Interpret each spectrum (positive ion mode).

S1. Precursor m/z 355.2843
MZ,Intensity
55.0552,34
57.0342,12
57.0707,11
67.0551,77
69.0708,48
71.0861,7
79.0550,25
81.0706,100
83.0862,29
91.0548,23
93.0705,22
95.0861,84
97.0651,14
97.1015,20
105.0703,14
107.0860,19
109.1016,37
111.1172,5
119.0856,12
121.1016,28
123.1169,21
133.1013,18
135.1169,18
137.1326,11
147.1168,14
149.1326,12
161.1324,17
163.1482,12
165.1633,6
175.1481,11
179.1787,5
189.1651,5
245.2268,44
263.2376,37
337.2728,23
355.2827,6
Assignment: Likely formula C21H38O4 ([M+H]+, ion C21H39O4+). (p = 0.96). Collision energy 27.5.
Annotated peaks: m/z 55.0552 C4H7+; m/z 57.0342 C3H5O+; m/z 57.0707 C4H9+; m/z 67.0551 C5H7+; m/z 69.0708 C5H9+; m/z 71.0861 C5H11+; m/z 79.0550 C6H7+; m/z 81.0706 C6H9+; m/z 83.0862 C6H11+; m/z 91.0548 C7H7+; m/z 93.0705 C7H9+; m/z 95.0861 C7H11+; m/z 97.0651 C6H9O+; m/z 97.1015 C7H13+; m/z 105.0703 C8H9+; m/z 107.0860 C8H11+; m/z 109.1016 C8H13+; m/z 111.1172 C8H15+; m/z 119.0856 C9H11+; m/z 121.1016 C9H13+; m/z 123.1169 C9H15+; m/z 133.1013 C10H13+; m/z 135.1169 C10H15+; m/z 137.1326 C10H17+; m/z 147.1168 C11H15+; m/z 149.1326 C11H17+; m/z 161.1324 C12H17+; m/z 163.1482 C12H19+; m/z 165.1633 C12H21+; m/z 175.1481 C13H19+; m/z 189.1651 C14H21+; m/z 245.2268 C18H29+; m/z 263.2376 C18H31O+; m/z 355.2827 C21H39O4+ precursor

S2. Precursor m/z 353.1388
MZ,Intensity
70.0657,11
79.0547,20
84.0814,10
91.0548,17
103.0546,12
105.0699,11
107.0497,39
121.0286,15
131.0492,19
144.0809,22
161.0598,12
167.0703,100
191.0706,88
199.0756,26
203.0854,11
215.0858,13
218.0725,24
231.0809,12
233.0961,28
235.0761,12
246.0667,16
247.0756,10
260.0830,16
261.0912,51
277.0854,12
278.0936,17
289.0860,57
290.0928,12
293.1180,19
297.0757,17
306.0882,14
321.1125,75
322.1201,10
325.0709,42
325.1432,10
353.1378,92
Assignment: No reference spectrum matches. Formula: undetermined. Precursor loses CH4O to 321.1125, C4H8 to 297.0757, C2H4O2 to 293.1180. By mass alone: 144.0809 C10H10N+, 131.0492 C9H7O+, 107.0497 C7H7O+, 105.0699 C8H9+, 103.0546 C8H7+, 91.0548 C7H7+, 84.0814 C5H10N+, 79.0547 C6H7+, 70.0657 C4H8N+. Possible markers: 91.0548 (benzyl or tropylium). Collision energy 27.5.

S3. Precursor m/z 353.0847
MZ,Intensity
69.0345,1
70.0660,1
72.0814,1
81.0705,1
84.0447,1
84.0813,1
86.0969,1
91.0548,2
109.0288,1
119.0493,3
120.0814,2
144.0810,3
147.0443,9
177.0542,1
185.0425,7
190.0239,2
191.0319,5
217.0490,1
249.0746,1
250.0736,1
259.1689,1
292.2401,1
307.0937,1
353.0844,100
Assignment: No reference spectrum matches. Formula: undetermined. Precursor loses C6H10O5 to 191.0319. By mass alone: 144.0810 C10H10N+, 120.0814 C8H10N+, 109.0288 C6H5O2+, 91.0548 C7H7+, 86.0969 C5H12N+, 84.0813 C5H10N+, 84.0447 C4H6NO+, 81.0705 C6H9+, 72.0814 C4H10N+. Possible markers: 120.0814 (phenylalanine immonium), 91.0548 (benzyl or tropylium). Collision energy 27.5.

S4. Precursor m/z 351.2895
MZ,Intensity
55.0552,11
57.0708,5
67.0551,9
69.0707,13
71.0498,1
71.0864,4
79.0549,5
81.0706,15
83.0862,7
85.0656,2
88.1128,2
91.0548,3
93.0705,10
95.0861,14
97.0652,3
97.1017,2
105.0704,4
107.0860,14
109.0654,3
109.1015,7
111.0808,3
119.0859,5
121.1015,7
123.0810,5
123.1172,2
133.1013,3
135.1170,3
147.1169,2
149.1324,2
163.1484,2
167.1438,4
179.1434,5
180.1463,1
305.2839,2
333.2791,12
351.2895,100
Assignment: [M+H]+ of C22H38O3; a weak lead is 3,4-Dimethyl-5-pentyl-2-furanundecanoic acid, CCCCCc1oc(CCCCCCCCCCC(=O)O)c(C)c1C or something close to it. (p = 0.63). Collision energy 27.5.
Annotated peaks: m/z 55.0552 C4H7+; m/z 57.0708 C4H9+; m/z 67.0551 C5H7+; m/z 69.0707 C5H9+; m/z 71.0498 C4H7O+; m/z 71.0864 C5H11+; m/z 79.0549 C6H7+; m/z 81.0706 C6H9+; m/z 83.0862 C6H11+; m/z 85.0656 C5H9O+; m/z 91.0548 C7H7+; m/z 93.0705 C7H9+; m/z 95.0861 C7H11+; m/z 97.0652 C6H9O+; m/z 97.1017 C7H13+; m/z 105.0704 C8H9+; m/z 107.0860 C8H11+; m/z 109.0654 C7H9O+; m/z 109.1015 C8H13+; m/z 111.0808 C7H11O+; m/z 119.0859 C9H11+; m/z 121.1015 C9H13+; m/z 123.0810 C8H11O+; m/z 123.1172 C9H15+; m/z 133.1013 C10H13+; m/z 135.1170 C10H15+; m/z 147.1169 C11H15+; m/z 149.1324 C11H17+; m/z 163.1484 C12H19+; m/z 167.1438 C11H19O+; m/z 179.1434 C12H19O+; m/z 305.2839 C21H37O+; m/z 333.2791 C22H37O2+; m/z 351.2895 C22H39O3+ precursor
Chance of each structure for C22H38O3 [M+H]+: 0.63 3,4-Dimethyl-5-pentyl-2-furanundecanoic acid, CCCCCc1oc(CCCCCCCCCCC(=O)O)c(C)c1C; 0.37 something else

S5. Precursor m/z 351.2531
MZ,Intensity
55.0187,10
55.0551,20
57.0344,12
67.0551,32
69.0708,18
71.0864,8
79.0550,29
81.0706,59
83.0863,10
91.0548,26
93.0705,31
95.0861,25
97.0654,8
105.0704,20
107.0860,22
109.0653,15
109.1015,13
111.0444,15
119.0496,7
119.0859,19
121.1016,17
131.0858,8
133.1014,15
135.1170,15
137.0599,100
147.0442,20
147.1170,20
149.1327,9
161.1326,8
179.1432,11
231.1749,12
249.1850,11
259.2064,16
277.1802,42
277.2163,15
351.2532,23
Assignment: Tentatively the lipid MG 18:4 (C21H34O4, [M+H]+). (p = 0.51). Collision energy 27.5.
Annotated peaks: m/z 55.0187 C3H3O+; m/z 55.0551 C4H7+; m/z 57.0344 C3H5O+; m/z 67.0551 C5H7+; m/z 69.0708 C5H9+; m/z 71.0864 C5H11+; m/z 79.0550 C6H7+; m/z 81.0706 C6H9+; m/z 83.0863 C6H11+; m/z 91.0548 C7H7+; m/z 93.0705 C7H9+; m/z 95.0861 C7H11+; m/z 97.0654 C6H9O+; m/z 105.0704 C8H9+; m/z 107.0860 C8H11+; m/z 109.0653 C7H9O+; m/z 109.1015 C8H13+; m/z 111.0444 C6H7O2+; m/z 119.0496 C8H7O+; m/z 119.0859 C9H11+; m/z 121.1016 C9H13+; m/z 131.0858 C10H11+; m/z 133.1014 C10H13+; m/z 135.1170 C10H15+; m/z 137.0599 C8H9O2+; m/z 147.0442 C9H7O2+; m/z 147.1170 C11H15+; m/z 149.1327 C11H17+; m/z 161.1326 C12H17+; m/z 179.1432 C12H19O+; m/z 231.1749 C16H23O+; m/z 249.1850 C16H25O2+; m/z 259.2064 C18H27O+; m/z 277.1802 C17H25O3+; m/z 277.2163 C18H29O2+; m/z 351.2532 C21H35O4+ precursor

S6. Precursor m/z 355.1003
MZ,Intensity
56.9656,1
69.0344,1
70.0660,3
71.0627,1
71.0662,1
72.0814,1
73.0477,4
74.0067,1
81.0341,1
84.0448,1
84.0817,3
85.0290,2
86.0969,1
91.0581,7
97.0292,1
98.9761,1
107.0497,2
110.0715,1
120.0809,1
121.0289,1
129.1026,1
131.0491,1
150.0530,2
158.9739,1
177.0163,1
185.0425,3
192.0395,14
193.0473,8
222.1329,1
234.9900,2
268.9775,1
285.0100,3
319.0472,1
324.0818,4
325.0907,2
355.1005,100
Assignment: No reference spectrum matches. Formula: undetermined. Precursor loses CH2O to 325.0907, C6H10O5 to 193.0473. By mass alone: 131.0491 C9H7O+, 129.1026 C6H13N2O+, 120.0809 C8H10N+, 110.0715 C5H8N3+, 107.0497 C7H7O+, 86.0969 C5H12N+, 85.0290 C4H5O2+, 84.0448 C4H6NO+, 81.0341 C5H5O+, 72.0814 C4H10N+. Collision energy 27.5.

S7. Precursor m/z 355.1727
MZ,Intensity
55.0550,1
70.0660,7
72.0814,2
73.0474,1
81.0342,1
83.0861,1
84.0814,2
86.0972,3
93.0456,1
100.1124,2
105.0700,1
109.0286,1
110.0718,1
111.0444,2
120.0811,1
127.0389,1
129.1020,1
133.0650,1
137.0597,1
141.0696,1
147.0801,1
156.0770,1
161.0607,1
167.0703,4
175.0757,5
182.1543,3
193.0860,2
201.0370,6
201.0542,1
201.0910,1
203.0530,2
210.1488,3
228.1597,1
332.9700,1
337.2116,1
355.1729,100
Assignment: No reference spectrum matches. Formula: undetermined. By mass alone: 156.0770 C6H10N3O2+, 127.0389 C6H7O3+, 120.0811 C8H10N+, 111.0444 C6H7O2+, 110.0718 C5H8N3+, 109.0286 C6H5O2+, 105.0700 C8H9+, 100.1124 C6H14N+, 84.0814 C5H10N+, 83.0861 C6H11+, 72.0814 C4H10N+. Possible markers: 120.0811 (phenylalanine immonium), 110.0718 (histidine immonium), 84.0814 (lysine or pipecolate immonium). Collision energy 27.5.

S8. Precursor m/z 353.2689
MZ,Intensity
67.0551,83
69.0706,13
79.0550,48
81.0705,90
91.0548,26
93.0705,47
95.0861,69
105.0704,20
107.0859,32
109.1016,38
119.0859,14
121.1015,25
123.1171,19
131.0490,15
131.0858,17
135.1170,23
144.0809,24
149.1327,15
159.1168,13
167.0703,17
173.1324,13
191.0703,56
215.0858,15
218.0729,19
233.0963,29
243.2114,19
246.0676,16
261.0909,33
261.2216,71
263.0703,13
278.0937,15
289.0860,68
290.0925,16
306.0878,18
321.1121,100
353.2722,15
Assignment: The ion is C21H37O4+. (p = 1.00). Collision energy 27.5.
Annotated peaks: m/z 67.0551 C5H7+; m/z 69.0706 C5H9+; m/z 79.0550 C6H7+; m/z 81.0705 C6H9+; m/z 91.0548 C7H7+; m/z 93.0705 C7H9+; m/z 95.0861 C7H11+; m/z 105.0704 C8H9+; m/z 107.0859 C8H11+; m/z 109.1016 C8H13+; m/z 119.0859 C9H11+; m/z 121.1015 C9H13+; m/z 123.1171 C9H15+; m/z 131.0490 C9H7O+; m/z 131.0858 C10H11+; m/z 135.1170 C10H15+; m/z 149.1327 C11H17+; m/z 159.1168 C12H15+; m/z 167.0703 C9H11O3+; m/z 173.1324 C13H17+; m/z 243.2114 C18H27+; m/z 261.2216 C18H29O+; m/z 353.2722 C21H37O4+ precursor

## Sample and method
Study organism: Arundina graminifolia
Mass spectrometer: Q Exactive
Title: Reference metabolome of Arundina graminifolia, several tissues, redundant spectra removed
